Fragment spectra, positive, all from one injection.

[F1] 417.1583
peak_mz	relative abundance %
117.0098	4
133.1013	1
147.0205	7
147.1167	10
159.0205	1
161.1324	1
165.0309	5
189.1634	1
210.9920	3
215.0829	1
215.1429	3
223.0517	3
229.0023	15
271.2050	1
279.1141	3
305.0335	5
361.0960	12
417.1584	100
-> [M+H]+ of C19H30O6P2; best candidate, uncertain: CC(C)(C)c1ccc(OP2OCC3(COP(O)OC3)CO2)c(C(C)(C)C)c1. It comes off at 12.7 min.
Peaks: m/z 417.1584 C19H31O6P2+ precursor | m/z 361.0960 C15H23O6P2+ | m/z 305.0335 C11H15O6P2+ | m/z 279.1141 C15H20O3P+ | m/z 229.0023 C5H11O6P2+ | m/z 223.0517 C11H12O3P+ | m/z 215.1429 C15H19O+ | m/z 215.0829 C10H16O3P+ | m/z 210.9920 C5H9O5P2+ | m/z 189.1634 C14H21+ | m/z 161.1324 C12H17+ | m/z 159.0205 C6H8O3P+ | m/z 147.1167 C11H15+ | m/z 147.0205 C5H8O3P+ | m/z 133.1013 C10H13+
Structure candidates for C19H30O6P2 [M+H]+, most likely first: CC(C)(C)c1ccc(OP2OCC3(COP(O)OC3)CO2)c(C(C)(C)C)c1 (0.58) | other (0.42)

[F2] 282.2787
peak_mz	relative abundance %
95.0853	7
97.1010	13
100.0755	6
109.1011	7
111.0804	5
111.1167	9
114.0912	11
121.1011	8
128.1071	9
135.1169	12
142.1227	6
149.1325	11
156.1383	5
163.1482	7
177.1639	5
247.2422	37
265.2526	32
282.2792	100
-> Tentatively the lipid FA 18:1 amide (C18H35NO, [M+H]+). It comes off at 10.6 min.
Peaks: m/z 282.2792 C18H36NO+ precursor | m/z 265.2526 C18H33O+ | m/z 247.2422 C18H31+ | m/z 156.1383 C9H18NO+ | m/z 149.1325 C11H17+ | m/z 142.1227 C8H16NO+ | m/z 135.1169 C10H15+ | m/z 128.1071 C7H14NO+ | m/z 121.1011 C9H13+ | m/z 114.0912 C6H12NO+ | m/z 111.1167 C8H15+ | m/z 111.0804 C7H11O+ | m/z 109.1011 C8H13+ | m/z 100.0755 C5H10NO+ | m/z 97.1010 C7H13+ | m/z 95.0853 C7H11+

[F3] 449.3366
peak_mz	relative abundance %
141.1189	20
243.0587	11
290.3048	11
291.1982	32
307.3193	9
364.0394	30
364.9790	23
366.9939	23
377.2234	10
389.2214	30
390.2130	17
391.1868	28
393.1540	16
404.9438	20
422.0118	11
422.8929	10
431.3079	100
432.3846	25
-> Ion formula probably C26H45N2O4+. This scan alone may not settle the call. Some main peaks are unassigned, so the spectrum may be mixed. It comes off at 12.3 min.

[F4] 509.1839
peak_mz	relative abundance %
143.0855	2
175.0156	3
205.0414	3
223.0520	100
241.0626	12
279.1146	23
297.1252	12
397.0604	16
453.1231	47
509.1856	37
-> Reads as metal adduct ion. It comes off at 12.1 min.

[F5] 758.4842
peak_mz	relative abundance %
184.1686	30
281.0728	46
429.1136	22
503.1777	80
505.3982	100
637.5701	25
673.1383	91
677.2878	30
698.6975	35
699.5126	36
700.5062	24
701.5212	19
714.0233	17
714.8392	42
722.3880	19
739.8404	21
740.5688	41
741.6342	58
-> Ion formula probably C44H64N5O6+. This ion alone may not settle the call. Some main peaks are unassigned, so the spectrum may be mixed. It comes off at 10.7 min.

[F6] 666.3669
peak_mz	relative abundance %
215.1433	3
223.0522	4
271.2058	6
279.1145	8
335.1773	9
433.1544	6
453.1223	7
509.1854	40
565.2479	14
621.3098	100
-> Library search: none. Tentative formulas, best first: C35H58NO7P2+ 0.46. Neutral losses: C2H7N to 621.3098. It comes off at 12.2 min.

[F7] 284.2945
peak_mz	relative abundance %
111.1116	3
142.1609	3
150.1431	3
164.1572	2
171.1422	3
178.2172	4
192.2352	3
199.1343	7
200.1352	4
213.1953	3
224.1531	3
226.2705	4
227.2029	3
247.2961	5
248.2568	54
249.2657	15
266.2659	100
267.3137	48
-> Ion formula probably C18H38NO+. It comes off at 12.0 min.

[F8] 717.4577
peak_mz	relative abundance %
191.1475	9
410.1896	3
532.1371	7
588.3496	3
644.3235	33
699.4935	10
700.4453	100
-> Ion formula probably C42H61N4O6+. This scan alone may not settle the call. Some main peaks are unassigned, so the spectrum may be mixed. It comes off at 10.6 min.

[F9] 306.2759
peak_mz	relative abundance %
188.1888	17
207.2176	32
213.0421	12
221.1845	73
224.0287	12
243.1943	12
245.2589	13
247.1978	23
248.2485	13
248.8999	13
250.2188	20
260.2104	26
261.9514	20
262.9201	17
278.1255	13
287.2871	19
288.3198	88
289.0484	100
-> Ion formula probably C18H37NNaO+. This ion alone may not settle the call. It comes off at 11.4 min.

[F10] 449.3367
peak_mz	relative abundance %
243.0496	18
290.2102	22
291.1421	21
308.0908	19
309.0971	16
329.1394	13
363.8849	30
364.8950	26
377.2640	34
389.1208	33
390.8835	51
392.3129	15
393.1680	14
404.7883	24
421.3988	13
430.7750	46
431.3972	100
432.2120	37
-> Ion formula probably C26H45N2O4+. This scan alone may not settle the call. Some main peaks are unassigned, so the spectrum may be mixed. It comes off at 11.9 min.

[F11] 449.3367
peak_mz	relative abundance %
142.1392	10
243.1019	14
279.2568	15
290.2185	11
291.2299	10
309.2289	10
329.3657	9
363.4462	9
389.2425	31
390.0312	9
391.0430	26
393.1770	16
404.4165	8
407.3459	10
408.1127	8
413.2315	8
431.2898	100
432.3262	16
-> Ion formula probably C26H45N2O4+. This scan alone may not settle the call. It comes off at 10.9 min.

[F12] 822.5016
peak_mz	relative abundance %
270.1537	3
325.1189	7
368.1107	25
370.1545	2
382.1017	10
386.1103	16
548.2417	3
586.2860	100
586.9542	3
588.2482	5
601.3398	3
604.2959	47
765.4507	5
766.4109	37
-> C48H69N3NaO7+; most likely C48H69N3O7 as [M+Na]+. No structure assigned. This scan alone may not settle the call. It comes off at 13.5 min.
Peaks: m/z 586.2860 C32H41N3NaO6+ | m/z 386.1103 C20H17N3NaO4+ | m/z 368.1107 C18H19NNaO6+
Structure candidates for C48H69N3O7 [M+Na]+, most likely first: CC(C)(C)c1cc(Cn2c(=O)n(Cc3cc(C(C)(C)C)c(O)c(C(C)(C)C)c3)c(=O)n(Cc3cc(C(C)(C)C)c(O)c(C(C)(C)CO)c3)c2=O)cc(C(C)(C)C)c1O (in silico) (0.05) | CC(C)(C)c1cc(Cn2c(=O)n(Cc3cc(C(C)(C)C)c(O)c(C(C)(C)C)c3)c(=O)n(C(O)c3cc(C(C)(C)C)c(O)c(C(C)(C)C)c3)c2=O)cc(C(C)(C)C)c1O (in silico) (0.03) | CC(C)(C)c1cc(Cn2c(=O)n(Cc3cc(C(C)(C)C)c(O)c(C(C)(C)C)c3)c(=O)n(Cc3cc(C(C)(C)C)c(O)c(C(C)(C)C)c3O)c2=O)cc(C(C)(C)C)c1O (in silico) (0.03) | other (0.89)

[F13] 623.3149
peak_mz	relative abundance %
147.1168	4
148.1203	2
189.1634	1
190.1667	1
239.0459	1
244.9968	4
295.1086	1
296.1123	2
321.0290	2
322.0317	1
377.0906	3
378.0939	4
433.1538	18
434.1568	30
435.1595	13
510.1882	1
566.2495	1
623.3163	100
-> Ion formula probably C33H51O7P2+. What was isolated is the M+2 isotope of that ion. It comes off at 12.2 min.

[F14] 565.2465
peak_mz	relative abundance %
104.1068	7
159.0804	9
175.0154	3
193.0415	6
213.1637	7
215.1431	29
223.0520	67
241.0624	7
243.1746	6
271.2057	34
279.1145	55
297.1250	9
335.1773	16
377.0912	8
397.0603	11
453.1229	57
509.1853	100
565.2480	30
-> Ion formula probably C29H43O7P2+. It comes off at 12.0 min.
Peaks: m/z 565.2480 C29H43O7P2+ precursor | m/z 509.1853 C25H35O7P2+ | m/z 453.1229 C21H27O7P2+ | m/z 397.0603 C17H19O7P2+ | m/z 377.0912 C15H23O7P2+ | m/z 335.1773 C19H28O3P+ | m/z 297.1250 C15H22O4P+ | m/z 279.1145 C15H20O3P+ | m/z 271.2057 C19H27O+ | m/z 243.1746 C17H23O+ | m/z 241.0624 C11H14O4P+ | m/z 223.0520 C11H12O3P+ | m/z 215.1431 C15H19O+ | m/z 213.1637 C16H21+ | m/z 159.0804 C11H11O+

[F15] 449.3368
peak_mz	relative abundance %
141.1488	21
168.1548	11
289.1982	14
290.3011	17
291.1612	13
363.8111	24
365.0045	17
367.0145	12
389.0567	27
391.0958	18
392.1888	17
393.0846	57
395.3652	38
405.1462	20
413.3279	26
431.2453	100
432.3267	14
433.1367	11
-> Ion formula probably C26H45N2O4+. This scan alone may not settle the call. Some main peaks are unassigned, so the spectrum may be mixed. It comes off at 13.4 min.

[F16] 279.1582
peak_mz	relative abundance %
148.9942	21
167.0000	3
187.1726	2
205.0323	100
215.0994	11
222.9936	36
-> Ion formula C16H23O4+; adduct and structure open. This scan alone may not settle the call. Some main peaks are unassigned, so the spectrum may be mixed. It comes off at 12.2 min.

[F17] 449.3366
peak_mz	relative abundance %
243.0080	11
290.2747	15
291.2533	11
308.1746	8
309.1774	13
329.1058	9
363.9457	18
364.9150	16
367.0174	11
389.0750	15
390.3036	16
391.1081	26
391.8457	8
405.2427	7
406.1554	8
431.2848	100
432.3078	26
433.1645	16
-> Ion formula probably C26H45N2O4+. This scan alone may not settle the call. Some main peaks are unassigned, so the spectrum may be mixed. It comes off at 12.7 min.

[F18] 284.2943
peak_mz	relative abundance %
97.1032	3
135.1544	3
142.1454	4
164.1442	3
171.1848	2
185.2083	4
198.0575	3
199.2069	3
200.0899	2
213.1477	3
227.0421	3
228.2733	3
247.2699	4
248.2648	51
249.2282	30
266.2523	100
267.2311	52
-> Ion formula probably C18H38NO+. Some main peaks are unassigned, so the spectrum may be mixed. It comes off at 10.8 min.

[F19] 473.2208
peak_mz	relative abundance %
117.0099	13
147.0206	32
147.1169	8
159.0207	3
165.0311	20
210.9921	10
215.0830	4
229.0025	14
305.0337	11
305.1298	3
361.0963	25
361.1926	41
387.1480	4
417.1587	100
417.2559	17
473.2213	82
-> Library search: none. No confident formula. Neutral losses: C4H8 to 417.1587. Fragments with one fitting formula: 147.1169 C11H15+. It comes off at 12.5 min.

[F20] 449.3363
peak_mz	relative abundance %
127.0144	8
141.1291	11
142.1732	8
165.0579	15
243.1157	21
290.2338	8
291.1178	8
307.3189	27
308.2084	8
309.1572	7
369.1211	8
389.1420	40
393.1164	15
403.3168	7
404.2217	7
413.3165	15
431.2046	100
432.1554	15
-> Ion formula probably C26H45N2O4+. This scan alone may not settle the call. It comes off at 11.3 min.

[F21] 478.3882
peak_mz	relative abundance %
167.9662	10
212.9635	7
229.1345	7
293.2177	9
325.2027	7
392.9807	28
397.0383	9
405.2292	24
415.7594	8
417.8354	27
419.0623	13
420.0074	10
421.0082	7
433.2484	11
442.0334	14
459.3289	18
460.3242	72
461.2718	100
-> Ion formula probably C29H52NO4+. Some main peaks are unassigned, so the spectrum may be mixed. It comes off at 11.8 min.

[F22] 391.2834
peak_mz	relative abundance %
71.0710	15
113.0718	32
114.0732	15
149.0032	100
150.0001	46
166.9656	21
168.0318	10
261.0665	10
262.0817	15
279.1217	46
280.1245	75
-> Ion formula probably C24H39O4+. This scan alone may not settle the call. Some main peaks are unassigned, so the spectrum may be mixed. It comes off at 11.3 min.

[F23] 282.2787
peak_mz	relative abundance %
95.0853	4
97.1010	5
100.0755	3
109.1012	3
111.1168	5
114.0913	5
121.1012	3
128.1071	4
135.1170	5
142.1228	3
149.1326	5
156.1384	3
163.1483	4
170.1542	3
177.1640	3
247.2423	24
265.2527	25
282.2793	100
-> Tentatively the lipid FA 18:1 amide (C18H35NO, [M+H]+). It comes off at 11.7 min.
Peaks: m/z 282.2793 C18H36NO+ precursor | m/z 265.2527 C18H33O+ | m/z 247.2423 C18H31+ | m/z 170.1542 C10H20NO+ | m/z 156.1384 C9H18NO+ | m/z 149.1326 C11H17+ | m/z 142.1228 C8H16NO+ | m/z 135.1170 C10H15+ | m/z 128.1071 C7H14NO+ | m/z 121.1012 C9H13+ | m/z 114.0913 C6H12NO+ | m/z 111.1168 C8H15+ | m/z 109.1012 C8H13+ | m/z 100.0755 C5H10NO+ | m/z 97.1010 C7H13+ | m/z 95.0853 C7H11+

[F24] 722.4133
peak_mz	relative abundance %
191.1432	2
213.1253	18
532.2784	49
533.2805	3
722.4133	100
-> [M+Na]+ of C42H57N3O6; best candidate, uncertain: Antioxidant TH-1790, Cc1cc(C(C)(C)C)c(O)c(C)c1Cn1c(=O)n(Cc2c(C)cc(C(C)(C)C)c(O)c2C)c(=O)n(Cc2c(C)cc(C(C)(C)C)c(O)c2C)c1=O. It comes off at 10.6 min.
Peaks: m/z 722.4133 C42H57N3NaO6+ precursor | m/z 213.1253 C13H18NaO+ | m/z 191.1432 C13H19O+
Structure candidates for C42H57N3O6 [M+Na]+, most likely first: Antioxidant TH-1790, Cc1cc(C(C)(C)C)c(O)c(C)c1Cn1c(=O)n(Cc2c(C)cc(C(C)(C)C)c(O)c2C)c(=O)n(Cc2c(C)cc(C(C)(C)C)c(O)c2C)c1=O (0.57) | CCc1cc(Cn2c(=O)n(Cc3cc(CC)c(O)c(C(C)(C)C)c3)c(=O)n(Cc3cc(CC)c(O)c(C(C)(C)C)c3)c2=O)cc(C(C)(C)C)c1O (0.04) | CC(C)c1cc(Cn2c(=O)n(Cc3cc(C(C)C)c(O)c(C(C)C)c3)c(=O)n(Cc3cc(C(C)C)c(O)c(C(C)C)c3)c2=O)cc(C(C)C)c1O (0.04) | other (0.35)

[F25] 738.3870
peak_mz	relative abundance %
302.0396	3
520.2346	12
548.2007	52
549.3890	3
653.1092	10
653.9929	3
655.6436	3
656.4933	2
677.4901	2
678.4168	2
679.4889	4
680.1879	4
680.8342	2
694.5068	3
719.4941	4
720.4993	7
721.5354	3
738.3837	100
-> Ion formula probably C42H57KN3O6+. This ion alone may not settle the call. It comes off at 10.7 min.

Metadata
Organism: Homo sapiens
Preparation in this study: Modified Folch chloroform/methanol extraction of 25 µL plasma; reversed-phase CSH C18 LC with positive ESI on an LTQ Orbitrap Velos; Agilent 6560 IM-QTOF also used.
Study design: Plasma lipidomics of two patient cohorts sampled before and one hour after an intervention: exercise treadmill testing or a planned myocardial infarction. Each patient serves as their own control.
Material: plasma
Extract: modified Folch chloroform/methanol
Method: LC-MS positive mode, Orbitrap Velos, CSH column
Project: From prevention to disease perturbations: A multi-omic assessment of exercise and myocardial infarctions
